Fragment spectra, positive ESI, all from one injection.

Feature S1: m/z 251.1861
strong (>30%): 59.0500 [C3H7O+] 98.9847
medium (5-30%): 57.0343 [C3H5O+] 117.0913 [C6H13O2+] 191.0705 193.0861 222.9615 247.0490
weak (<5%): 60.0533 81.0707 99.0810 121.1015
Annotation?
Tentatively Tetrapropylene glycol, CC(O)COC(C)COC(C)COC(C)CO (C12H26O5, [M+H]+). Class: Organooxygen compounds. Confidence 0.50. Retention 3.0 min.
Ranked candidates for C12H26O5 [M+H]+: 50% Tetrapropylene glycol, CC(O)COC(C)COC(C)COC(C)CO | 4% CC(O)COC(C)COCC(C)OCC(C)O | 46% other

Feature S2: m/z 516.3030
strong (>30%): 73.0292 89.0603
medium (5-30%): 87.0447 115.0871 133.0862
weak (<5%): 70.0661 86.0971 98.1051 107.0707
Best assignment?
By mass alone: 133.0862 C6H13O3+, 115.0871 C5H11N2O+, 89.0603 C4H9O2+, 87.0447 C4H7O2+, 73.0292 C3H5O2+. Formula candidates: C22H46NO12+ (89% of fragment height). Retention 3.1 min.

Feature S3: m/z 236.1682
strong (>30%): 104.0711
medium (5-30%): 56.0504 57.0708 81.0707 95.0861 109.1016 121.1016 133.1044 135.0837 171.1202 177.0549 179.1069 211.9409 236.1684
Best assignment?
Formula candidates: C11H26NO2S+ (77% of fragment height). The first would be C11H25NO2S as [M+H]+. Assuming C11H26NO2S+: fragment formulas: 171.1202 C10H19S+, 135.0837 C6H15OS+, 133.1044 C7H17S+, 121.1016 C9H13+, 109.1016 C8H13+, 104.0711 C4H10NO2+, 95.0861 C7H11+, 81.0707 C6H9+, 57.0708 C4H9+, 56.0504 C3H6N+. Retention 3.2 min.

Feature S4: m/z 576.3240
strong (>30%): 73.0292 [C3H5O2+] 89.0603 [C4H9O2+] 133.0861 [C6H13O3+]
medium (5-30%): 81.0707 [C6H9+] 87.0447 [C4H7O2+] 99.0445 [C5H7O2+] 117.0551 [C5H9O3+] 123.1171 [C9H15+] 159.0653 [C7H11O4+] 160.0686 216.1233 [C10H18NO4+] 217.1264 360.1667 361.1691
What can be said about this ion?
Tentative composition C24H50NO14+. This scan alone may not settle the call. Confidence 0.74. Retention 3.2 min.
Ranked candidates for C24H46O14 [M+NH4]+: 9% O=COCCOCCOCCOCCOCCOCCOCCOCCOCCOCCOCCOC=O (in silico) | 8% O=C(O)CCOCCOCCOCCOCCOCCOCCOCCOCCOCCOCCC(=O)O | 83% other

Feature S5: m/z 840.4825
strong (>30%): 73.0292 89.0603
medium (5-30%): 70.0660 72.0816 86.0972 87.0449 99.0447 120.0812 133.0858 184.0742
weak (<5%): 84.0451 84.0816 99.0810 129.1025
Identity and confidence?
By mass alone: 120.0812 C8H10N+, 99.0447 C5H7O2+, 89.0603 C4H9O2+, 87.0449 C4H7O2+, 86.0972 C5H12N+, 73.0292 C3H5O2+, 72.0816 C4H10N+, 70.0660 C4H8N+. Retention 3.2 min.

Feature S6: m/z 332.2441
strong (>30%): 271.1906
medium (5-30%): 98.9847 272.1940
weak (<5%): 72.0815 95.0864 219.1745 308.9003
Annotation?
Formula candidates: C17H34NO5+ (57% of fragment height). Retention 3.3 min.

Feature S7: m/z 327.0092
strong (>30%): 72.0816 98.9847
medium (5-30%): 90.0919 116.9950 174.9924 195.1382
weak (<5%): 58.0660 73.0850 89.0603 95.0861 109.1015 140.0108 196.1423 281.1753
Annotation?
By mass alone: 90.0919 C4H12NO+, 72.0816 C4H10N+. Retention 3.3 min.

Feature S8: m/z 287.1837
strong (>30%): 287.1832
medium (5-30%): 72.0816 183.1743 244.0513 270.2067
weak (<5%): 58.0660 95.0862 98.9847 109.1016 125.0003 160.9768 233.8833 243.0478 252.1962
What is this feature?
By mass alone: 109.1016 C8H13+, 95.0862 C7H11+, 72.0816 C4H10N+, 58.0660 C3H8N+. Retention 3.4 min.

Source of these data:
Species: Mus musculus
Mass spectrometer: Q Exactive Plus
Study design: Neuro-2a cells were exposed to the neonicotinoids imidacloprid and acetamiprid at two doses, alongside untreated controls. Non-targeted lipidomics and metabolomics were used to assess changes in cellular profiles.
Strain: Neuro-2a
Treatment: acetamiprid
Material: cells
Dataset: Integrated non-targeted lipidomics and metabolomics analyses for fluctuations of neonicotinoids imidacloprid and acetamiprid on Neuro-2a cells
